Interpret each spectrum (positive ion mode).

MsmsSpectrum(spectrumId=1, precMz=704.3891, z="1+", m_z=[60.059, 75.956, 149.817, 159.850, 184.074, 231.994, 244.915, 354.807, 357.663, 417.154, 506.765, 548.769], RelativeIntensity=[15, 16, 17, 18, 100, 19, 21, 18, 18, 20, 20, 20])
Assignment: Ion formula probably C33H64KNO10P+. This ion alone may not settle the call. Some main peaks are unassigned, so the spectrum may be mixed. RT = 1.3 min CE 30.

MsmsSpectrum(spectrumId=2, precMz=692.4493, z="1+", m_z=[78.921, 86.098, 167.990, 184.073, 371.165, 388.855, 553.904], RelativeIntensity=[6, 6, 6, 100, 7, 6, 6], ion=["", "C5H12N+", "", "C5H15NO4P+", "", "", ""])
Assignment: Ion C35H67NO10P+, likely [M+H]+ of C35H66NO10P; structure open. Estimated probability 0.72. RT = 1.4 min CE 30.

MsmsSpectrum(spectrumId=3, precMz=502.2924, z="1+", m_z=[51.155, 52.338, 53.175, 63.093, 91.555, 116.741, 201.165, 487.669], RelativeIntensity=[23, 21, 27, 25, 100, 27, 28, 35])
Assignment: Ion formula probably C25H45NO7P+. Some main peaks are unassigned, so the spectrum may be mixed. RT = 1.4 min CE 30.

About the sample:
Organism: Homo sapiens
Instrument: Thermo Q Exactive Orbitrap
Material: whole blood
Extract: methanol
Clinical group: healthy control
Method: reversed-phase C18, positive mode
Sample: chromatography: Reversed phase; Phenomenex Kinetex C18 (30 x 2.1mm,1.7um); sample source: Whole blood
Data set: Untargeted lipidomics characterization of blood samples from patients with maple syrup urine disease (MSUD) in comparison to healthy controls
